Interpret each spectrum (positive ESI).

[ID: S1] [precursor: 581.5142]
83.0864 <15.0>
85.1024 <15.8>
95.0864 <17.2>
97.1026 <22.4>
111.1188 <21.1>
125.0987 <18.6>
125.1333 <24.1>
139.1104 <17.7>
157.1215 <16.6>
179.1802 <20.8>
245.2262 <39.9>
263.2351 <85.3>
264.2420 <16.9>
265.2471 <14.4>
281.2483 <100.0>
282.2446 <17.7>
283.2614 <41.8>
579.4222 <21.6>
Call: Ion formula probably C36H69O5+. Confidence 0.53. Elutes at 9.1 min.
Peak assignments: 83.0864 = C6H11+ | 85.1024 = C6H13+ | 95.0864 = C7H11+ | 97.1026 = C7H13+ | 125.1333 = C9H17+ | 139.1104 = C9H15O+ | 157.1215 = C9H17O2+ | 179.1802 = C13H23+ | 245.2262 = C18H29+ | 263.2351 = C18H31O+ | 281.2483 = C18H33O2+ | 283.2614 = C18H35O2+

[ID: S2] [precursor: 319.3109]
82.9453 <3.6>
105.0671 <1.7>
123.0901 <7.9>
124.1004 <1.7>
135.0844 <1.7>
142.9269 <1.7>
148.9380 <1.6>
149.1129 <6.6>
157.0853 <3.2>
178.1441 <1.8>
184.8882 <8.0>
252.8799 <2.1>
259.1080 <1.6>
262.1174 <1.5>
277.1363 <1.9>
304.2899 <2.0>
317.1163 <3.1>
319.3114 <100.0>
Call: Composition C21H39N2+; not identified further. A better scan would help confirm this. Elutes at 8.8 min.

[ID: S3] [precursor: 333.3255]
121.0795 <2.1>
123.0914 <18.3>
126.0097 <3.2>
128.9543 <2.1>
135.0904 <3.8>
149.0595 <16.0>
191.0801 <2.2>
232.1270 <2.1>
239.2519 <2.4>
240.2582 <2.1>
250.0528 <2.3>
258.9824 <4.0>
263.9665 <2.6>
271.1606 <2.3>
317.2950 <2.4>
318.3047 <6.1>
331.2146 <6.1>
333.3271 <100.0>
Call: Composition C22H41N2+; not identified further. A better scan would help confirm this. Elutes at 9.0 min.

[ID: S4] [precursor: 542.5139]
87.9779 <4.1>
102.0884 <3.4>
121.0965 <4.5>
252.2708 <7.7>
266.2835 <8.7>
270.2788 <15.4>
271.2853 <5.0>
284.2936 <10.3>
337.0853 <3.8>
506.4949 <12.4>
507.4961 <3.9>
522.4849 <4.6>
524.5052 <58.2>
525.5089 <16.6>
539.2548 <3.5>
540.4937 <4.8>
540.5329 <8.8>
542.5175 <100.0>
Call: Ion C33H68NO4+, likely [M+H]+ of C33H67NO4; structure open. Likely class: Sphingolipids. Confidence 0.98. Elutes at 9.0 min.
Peak assignments: 252.2708 = C17H34N+ | 266.2835 = C18H36N+ | 270.2788 = C17H36NO+ | 284.2936 = C18H38NO+ | 506.4949 = C33H64NO2+ loss of 2 H2O | 524.5052 = C33H66NO3+ loss of H2O | 542.5175 = precursor

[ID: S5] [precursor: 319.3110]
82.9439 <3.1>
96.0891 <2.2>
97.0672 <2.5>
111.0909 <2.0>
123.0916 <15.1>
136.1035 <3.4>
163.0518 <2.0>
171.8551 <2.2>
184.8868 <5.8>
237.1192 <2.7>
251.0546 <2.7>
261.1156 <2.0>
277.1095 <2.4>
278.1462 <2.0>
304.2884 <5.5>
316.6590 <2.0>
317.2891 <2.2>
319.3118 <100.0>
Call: Ion formula probably C21H39N2+. A better scan would help confirm this. Elutes at 8.7 min.

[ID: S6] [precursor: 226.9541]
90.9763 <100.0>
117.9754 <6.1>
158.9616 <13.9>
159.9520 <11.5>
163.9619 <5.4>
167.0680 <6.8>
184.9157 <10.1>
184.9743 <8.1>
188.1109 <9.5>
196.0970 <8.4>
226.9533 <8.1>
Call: Probably not a sample metabolite as such: salt cluster ion, C3HO4F3Na3+. A better scan would help confirm this. Confidence 0.92. Elutes at 9.0 min.

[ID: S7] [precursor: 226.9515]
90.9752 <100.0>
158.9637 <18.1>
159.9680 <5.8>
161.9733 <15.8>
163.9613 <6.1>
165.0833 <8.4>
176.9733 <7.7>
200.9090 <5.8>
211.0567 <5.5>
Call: Likely inorganic or metal-containing ion. Confidence 0.80. Elutes at 8.8 min.

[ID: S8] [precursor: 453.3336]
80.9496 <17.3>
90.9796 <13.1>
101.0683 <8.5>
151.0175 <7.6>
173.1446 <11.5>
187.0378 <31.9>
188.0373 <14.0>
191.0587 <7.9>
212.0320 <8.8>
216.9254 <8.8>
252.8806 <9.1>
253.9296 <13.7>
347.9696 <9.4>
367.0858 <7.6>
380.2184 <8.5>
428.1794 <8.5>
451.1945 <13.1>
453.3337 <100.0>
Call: Ion formula probably C30H45O3+. A better scan would help confirm this. Elutes at 9.1 min.

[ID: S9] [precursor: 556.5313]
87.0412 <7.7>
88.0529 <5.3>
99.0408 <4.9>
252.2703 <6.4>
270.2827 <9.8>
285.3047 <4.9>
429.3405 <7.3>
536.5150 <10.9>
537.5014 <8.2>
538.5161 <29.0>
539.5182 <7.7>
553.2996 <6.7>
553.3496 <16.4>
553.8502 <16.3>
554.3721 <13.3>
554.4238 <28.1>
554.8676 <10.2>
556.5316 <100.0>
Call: Ion formula probably C34H70NO4+. Elutes at 9.1 min.

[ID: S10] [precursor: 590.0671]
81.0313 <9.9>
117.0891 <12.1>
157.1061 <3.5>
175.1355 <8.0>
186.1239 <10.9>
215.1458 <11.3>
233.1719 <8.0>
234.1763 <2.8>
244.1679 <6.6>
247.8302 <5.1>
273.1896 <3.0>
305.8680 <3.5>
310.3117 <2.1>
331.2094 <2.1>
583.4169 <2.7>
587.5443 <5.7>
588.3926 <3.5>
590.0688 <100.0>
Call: Likely inorganic or metal-containing ion. A better scan would help confirm this. Confidence 0.77. Elutes at 8.7 min.

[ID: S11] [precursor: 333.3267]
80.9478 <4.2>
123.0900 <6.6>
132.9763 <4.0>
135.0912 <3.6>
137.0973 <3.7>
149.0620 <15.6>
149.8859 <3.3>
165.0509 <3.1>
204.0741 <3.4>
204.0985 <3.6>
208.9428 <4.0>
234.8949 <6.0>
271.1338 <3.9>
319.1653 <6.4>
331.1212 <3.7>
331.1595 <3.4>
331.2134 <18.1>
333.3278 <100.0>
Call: Ion formula probably C22H41N2+. A better scan would help confirm this. Elutes at 9.0 min.

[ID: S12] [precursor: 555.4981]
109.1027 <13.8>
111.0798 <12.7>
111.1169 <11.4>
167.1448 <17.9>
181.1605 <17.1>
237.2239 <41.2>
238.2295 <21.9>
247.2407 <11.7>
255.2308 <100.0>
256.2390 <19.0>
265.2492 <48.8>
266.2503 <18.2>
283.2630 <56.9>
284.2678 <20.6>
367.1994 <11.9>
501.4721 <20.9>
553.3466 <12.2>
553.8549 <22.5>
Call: Tentatively 11-(11-hydroxyhexadecanoyloxy)octadecanoic acid, CCCCCCCC(CCCCCCCCCC(=O)O)OC(=O)CCCCCCCCCC(O)CCCCC or a related isomer (C34H66O5, [M+H]+). Confidence 0.52. Elutes at 8.9 min.
Peak assignments: 109.1027 = C8H13+ | 111.0798 = C7H11O+ | 111.1169 = C8H15+ | 167.1448 = C11H19O+ | 181.1605 = C12H21O+ | 237.2239 = C16H29O+ | 247.2407 = C18H31+ | 255.2308 = C16H31O2+ | 283.2630 = C18H35O2+ | 501.4721 = C34H61O2+ loss of 3 H2O

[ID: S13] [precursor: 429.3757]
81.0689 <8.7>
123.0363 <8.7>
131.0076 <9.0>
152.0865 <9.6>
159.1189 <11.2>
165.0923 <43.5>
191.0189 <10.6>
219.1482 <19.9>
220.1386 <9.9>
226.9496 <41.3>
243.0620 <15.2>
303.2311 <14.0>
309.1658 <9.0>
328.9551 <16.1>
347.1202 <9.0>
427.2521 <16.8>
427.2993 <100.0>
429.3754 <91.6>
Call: Composition C29H49O2+; not identified further. A better scan would help confirm this. Some main peaks are unassigned, so the spectrum may be mixed. Elutes at 9.0 min.

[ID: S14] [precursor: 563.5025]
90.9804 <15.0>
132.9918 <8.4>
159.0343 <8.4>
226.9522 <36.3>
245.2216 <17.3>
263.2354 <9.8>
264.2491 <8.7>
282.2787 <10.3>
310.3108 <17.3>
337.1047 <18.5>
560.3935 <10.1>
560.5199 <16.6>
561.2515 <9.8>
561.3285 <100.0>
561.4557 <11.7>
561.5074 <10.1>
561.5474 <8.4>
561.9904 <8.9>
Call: Ion formula probably C36H67O4+. A better scan would help confirm this. Some main peaks are unassigned, so the spectrum may be mixed. Elutes at 9.1 min.

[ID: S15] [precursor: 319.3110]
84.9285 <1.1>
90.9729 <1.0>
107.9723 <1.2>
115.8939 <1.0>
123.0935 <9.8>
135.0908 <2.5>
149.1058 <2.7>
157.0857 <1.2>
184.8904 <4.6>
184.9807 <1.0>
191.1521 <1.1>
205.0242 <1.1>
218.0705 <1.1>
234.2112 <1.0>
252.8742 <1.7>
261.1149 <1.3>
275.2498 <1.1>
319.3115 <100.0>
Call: Ion C21H39N2+, likely [M+H]+ of C21H38N2; structure open. A better scan would help confirm this. Confidence 0.75. Elutes at 8.8 min.
Peak assignments: 123.0935 = C7H11N2+ | 135.0908 = C8H11N2+ | 149.1058 = C9H13N2+ | 191.1521 = C12H19N2+ | 275.2498 = C18H31N2+ loss of C3H8 | 319.3115 = precursor

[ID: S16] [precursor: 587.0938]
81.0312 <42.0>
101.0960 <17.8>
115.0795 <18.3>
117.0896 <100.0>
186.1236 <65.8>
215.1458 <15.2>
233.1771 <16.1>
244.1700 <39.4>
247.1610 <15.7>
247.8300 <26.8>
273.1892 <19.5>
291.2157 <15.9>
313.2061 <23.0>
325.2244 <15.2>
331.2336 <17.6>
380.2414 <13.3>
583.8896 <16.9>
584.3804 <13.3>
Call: No confident match or formula. Elutes at 8.8 min.

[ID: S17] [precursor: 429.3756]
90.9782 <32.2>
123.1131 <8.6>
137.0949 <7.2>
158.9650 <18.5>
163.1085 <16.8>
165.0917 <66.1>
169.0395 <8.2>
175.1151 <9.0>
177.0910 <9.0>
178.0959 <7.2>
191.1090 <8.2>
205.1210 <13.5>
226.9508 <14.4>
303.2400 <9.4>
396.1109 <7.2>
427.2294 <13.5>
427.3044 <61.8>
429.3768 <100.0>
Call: Composition C29H49O2+; not identified further. A better scan would help confirm this. Elutes at 9.0 min.

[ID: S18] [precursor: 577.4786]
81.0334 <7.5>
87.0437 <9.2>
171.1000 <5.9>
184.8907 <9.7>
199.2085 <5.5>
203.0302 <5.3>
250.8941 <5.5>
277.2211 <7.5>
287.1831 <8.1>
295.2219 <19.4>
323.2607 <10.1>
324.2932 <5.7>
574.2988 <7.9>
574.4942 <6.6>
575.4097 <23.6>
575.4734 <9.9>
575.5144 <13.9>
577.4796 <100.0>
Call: Ion formula probably C36H65O5+. A better scan would help confirm this. Elutes at 9.0 min.

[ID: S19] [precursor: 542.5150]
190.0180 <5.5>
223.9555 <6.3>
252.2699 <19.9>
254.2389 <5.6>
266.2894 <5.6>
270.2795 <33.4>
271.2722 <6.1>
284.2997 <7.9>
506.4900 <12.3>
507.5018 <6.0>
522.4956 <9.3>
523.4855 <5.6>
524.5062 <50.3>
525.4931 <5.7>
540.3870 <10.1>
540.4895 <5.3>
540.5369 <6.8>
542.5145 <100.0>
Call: Ion C33H68NO4+, likely [M+H]+ of C33H67NO4; structure open. Likely class: Sphingolipids. Confidence 0.79. Elutes at 9.0 min.
Peak assignments: 252.2699 = C17H34N+ | 270.2795 = C17H36NO+ | 506.4900 = C33H64NO2+ loss of 2 H2O | 524.5062 = C33H66NO3+ loss of H2O | 525.4931 = C33H65O4+ loss of NH3 | 542.5145 = precursor

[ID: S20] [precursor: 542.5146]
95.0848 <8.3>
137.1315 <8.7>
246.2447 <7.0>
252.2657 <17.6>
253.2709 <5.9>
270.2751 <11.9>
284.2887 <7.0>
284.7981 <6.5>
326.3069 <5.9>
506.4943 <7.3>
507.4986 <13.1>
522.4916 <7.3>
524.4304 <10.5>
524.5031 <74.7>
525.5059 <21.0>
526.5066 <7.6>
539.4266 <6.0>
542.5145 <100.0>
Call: Ion formula probably C33H68NO4+. Confidence 0.73. Elutes at 8.9 min.
Peak assignments: 95.0848 = C7H11+ | 137.1315 = C10H17+ | 246.2447 = C14H32NO2+ | 252.2657 = C17H34N+ | 326.3069 = C20H40NO2+ | 506.4943 = C33H64NO2+ loss of 2 H2O | 524.5031 = C33H66NO3+ loss of H2O | 542.5145 = precursor

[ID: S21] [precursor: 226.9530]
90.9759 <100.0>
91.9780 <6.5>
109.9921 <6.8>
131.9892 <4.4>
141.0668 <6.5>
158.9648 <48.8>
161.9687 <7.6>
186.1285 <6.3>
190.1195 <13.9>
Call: Likely inorganic or metal-containing ion. Confidence 0.80. Elutes at 9.1 min.

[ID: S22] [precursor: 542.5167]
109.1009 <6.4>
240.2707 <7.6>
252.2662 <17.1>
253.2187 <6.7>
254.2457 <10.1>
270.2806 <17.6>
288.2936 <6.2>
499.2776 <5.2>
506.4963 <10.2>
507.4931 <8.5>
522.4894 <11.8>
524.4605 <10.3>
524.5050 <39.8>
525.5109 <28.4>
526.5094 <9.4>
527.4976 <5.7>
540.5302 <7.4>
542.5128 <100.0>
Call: Likely the lipid Cer 33:0;O3 (C33H67NO4, [M+H]+). Confidence 0.74. Elutes at 9.0 min.
Peak assignments: 109.1009 = C8H13+ | 240.2707 = C16H34N+ | 252.2662 = C17H34N+ | 253.2187 = C16H29O2+ | 254.2457 = C16H32NO+ | 270.2806 = C17H36NO+ | 506.4963 = C33H64NO2+ loss of 2 H2O | 524.5050 = C33H66NO3+ loss of H2O | 542.5128 = precursor

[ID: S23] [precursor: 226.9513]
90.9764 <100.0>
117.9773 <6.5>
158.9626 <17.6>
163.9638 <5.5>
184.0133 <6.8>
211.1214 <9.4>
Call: Probably not a sample metabolite as such: salt cluster ion, C3H3O6Na4+. A better scan would help confirm this. Confidence 0.95. Elutes at 8.9 min.

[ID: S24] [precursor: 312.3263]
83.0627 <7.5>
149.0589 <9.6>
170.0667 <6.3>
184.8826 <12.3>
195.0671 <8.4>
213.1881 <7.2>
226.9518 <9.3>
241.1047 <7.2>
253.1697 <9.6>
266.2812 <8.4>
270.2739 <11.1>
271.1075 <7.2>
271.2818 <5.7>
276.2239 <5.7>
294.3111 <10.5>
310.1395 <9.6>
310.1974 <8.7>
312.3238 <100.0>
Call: Ion formula probably C20H42NO+. A better scan would help confirm this. Elutes at 8.9 min.

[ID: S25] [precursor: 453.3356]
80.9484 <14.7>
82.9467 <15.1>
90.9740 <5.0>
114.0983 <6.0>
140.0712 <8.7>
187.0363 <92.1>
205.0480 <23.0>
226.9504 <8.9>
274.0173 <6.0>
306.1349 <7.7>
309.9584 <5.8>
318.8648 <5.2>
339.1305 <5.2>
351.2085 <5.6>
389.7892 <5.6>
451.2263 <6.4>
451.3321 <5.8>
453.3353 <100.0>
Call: Ion formula probably C30H45O3+. A better scan would help confirm this. Some main peaks are unassigned, so the spectrum may be mixed. Elutes at 9.1 min.

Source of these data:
Source: Homo sapiens
Acquired on: impact
Preparation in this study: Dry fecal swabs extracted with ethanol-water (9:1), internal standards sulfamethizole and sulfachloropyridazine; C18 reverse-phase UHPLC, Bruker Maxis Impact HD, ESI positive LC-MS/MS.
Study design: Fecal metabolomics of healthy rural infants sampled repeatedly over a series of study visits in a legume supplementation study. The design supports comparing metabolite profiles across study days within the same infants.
Clinical group: healthy
Time: day 2
Method: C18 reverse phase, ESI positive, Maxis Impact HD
Extract: ethanol-water (9:1)
Material: feces
Study: Malawi Legume Study
Accession: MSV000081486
